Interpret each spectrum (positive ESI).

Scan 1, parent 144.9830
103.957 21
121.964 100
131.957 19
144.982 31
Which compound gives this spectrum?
Tentative composition C5H2N2NaS+. A better scan would help confirm this. Much of the strong signal is not assigned to this ion. Eluted at 8.7 min.

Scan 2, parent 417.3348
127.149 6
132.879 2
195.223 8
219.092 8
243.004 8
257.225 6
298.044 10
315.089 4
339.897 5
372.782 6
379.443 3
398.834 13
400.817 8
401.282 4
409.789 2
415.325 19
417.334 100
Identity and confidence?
Tentative composition C27H45O3+. A better scan would help confirm this. Eluted at 8.7 min.

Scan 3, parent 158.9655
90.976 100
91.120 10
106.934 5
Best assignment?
Reads as salt cluster ion (C2H2O4Na3+). A better scan would help confirm this. (p = 0.95). Eluted at 8.7 min.

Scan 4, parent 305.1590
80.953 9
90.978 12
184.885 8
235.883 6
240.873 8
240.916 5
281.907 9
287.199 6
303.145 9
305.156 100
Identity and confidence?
Tentative composition C12H26NaO7+. Another ion of the same compound would help confirm this. Eluted at 8.8 min.

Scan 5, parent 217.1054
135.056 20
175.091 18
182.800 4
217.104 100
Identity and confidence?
Likely inorganic or metal-containing ion. A better scan would help confirm this. (p = 0.77). Eluted at 8.8 min.

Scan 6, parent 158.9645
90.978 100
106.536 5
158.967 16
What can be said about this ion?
Reads as salt cluster ion (C2H2O4Na3+). A better scan would help confirm this. (p = 0.92). Eluted at 8.8 min.

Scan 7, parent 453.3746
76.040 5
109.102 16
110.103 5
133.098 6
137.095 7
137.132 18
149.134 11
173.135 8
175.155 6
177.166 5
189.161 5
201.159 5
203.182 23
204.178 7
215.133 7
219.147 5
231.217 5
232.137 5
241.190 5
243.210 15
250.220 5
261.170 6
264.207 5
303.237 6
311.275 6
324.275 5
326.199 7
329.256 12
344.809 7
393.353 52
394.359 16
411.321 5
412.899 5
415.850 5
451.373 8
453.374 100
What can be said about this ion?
Tentative composition C31H49O2+. (p = 0.83). Eluted at 8.9 min.
Peaks:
109.102: C8H13+
137.095: C9H13O+
137.132: C10H17+
149.134: C11H17+
173.135: C13H17+
177.166: C13H21+
203.182: C15H23+
243.210: C18H27+
311.275: C23H35+
393.353: C29H45+
453.374: C31H49O2+ precursor

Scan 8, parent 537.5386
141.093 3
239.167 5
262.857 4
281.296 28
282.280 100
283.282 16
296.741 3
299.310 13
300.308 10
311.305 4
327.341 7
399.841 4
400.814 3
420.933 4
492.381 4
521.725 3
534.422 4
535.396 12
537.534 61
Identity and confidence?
Tentatively N-[2-(hexadecanoylamino)ethyl]hexadecanamide, CCCCCCCCCCCCCCCC(=O)NCCNC(=O)CCCCCCCCCCCCCCC or a related isomer (C34H68N2O2, [M+H]+). Class: Fatty Acyls. A better scan would help confirm this. (p = 0.53). Eluted at 8.9 min.
Structure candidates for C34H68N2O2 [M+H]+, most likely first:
N-[2-(hexadecanoylamino)ethyl]hexadecanamide, CCCCCCCCCCCCCCCC(=O)NCCNC(=O)CCCCCCCCCCCCCCC: 53%
not listed: 47%
Peaks:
281.296: C18H37N2+
282.280: C18H36NO+
311.305: C19H39N2O+
327.341: C20H43N2O+
537.534: C34H69N2O2+ precursor

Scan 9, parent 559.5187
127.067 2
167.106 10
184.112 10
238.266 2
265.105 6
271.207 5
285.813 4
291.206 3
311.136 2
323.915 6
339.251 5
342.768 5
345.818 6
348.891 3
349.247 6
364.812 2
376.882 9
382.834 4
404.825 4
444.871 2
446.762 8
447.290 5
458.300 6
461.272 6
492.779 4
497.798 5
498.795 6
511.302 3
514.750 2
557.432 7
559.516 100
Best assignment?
Ion formula C34H68N2NaO2+; adduct and structure open. Another ion of the same compound would help confirm this. Eluted at 9.0 min.

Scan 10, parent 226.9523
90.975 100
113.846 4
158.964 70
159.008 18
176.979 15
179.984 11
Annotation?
Likely inorganic or metal-containing ion. (p = 0.80). Eluted at 9.0 min.

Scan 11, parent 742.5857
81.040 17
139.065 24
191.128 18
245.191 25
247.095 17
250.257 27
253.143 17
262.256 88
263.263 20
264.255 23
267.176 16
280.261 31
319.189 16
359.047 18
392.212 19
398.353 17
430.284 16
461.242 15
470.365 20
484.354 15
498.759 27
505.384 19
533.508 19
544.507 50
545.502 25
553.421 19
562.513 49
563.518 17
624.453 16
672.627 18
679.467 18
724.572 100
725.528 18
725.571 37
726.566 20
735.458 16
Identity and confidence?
Likely the lipid HexCer 36:2;O3 (C42H79NO9, [M+H]+). (p = 0.74). Eluted at 9.1 min.
Peaks:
191.128: C9H19O4+
245.191: C17H25O+
247.095: C14H15O4+
253.143: C14H21O4+
262.256: C18H32N+
267.176: C19H23O+
280.261: C18H34NO+
319.189: C19H27O4+
430.284: C22H40NO7+
484.354: C23H50NO9+
533.508: C39H65+
544.507: C36H66NO2+
724.572: C42H78NO8+

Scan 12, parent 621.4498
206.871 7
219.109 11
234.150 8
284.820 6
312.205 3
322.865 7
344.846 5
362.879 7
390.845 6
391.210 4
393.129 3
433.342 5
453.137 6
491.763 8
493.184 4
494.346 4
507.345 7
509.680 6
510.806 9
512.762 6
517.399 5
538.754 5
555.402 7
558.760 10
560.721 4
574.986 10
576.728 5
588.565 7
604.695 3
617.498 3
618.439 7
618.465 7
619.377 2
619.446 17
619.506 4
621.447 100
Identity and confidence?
Tentative composition C38H62NaO5+. Another ion of the same compound would help confirm this. Eluted at 9.2 min.

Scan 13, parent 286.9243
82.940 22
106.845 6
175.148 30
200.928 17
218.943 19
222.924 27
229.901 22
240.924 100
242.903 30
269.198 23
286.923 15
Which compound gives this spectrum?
Likely inorganic or metal-containing ion. A better scan would help confirm this. (p = 0.76). Eluted at 9.2 min.

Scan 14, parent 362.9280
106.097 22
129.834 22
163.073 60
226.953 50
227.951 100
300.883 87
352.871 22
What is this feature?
Likely inorganic or metal-containing ion. A better scan would help confirm this. (p = 0.77). Eluted at 9.2 min.

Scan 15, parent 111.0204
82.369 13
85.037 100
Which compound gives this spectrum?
Tentative composition C2H8O3P+. A better scan would help confirm this. Eluted at 9.2 min.

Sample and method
Instrument: maXis
Study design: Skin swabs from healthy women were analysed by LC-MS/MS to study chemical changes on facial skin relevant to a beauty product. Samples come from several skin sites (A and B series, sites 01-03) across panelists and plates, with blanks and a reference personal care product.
Method: C18 reverse phase, ESI positive, maXis
Run type: blank
Project: Shiseido skin samples
Repository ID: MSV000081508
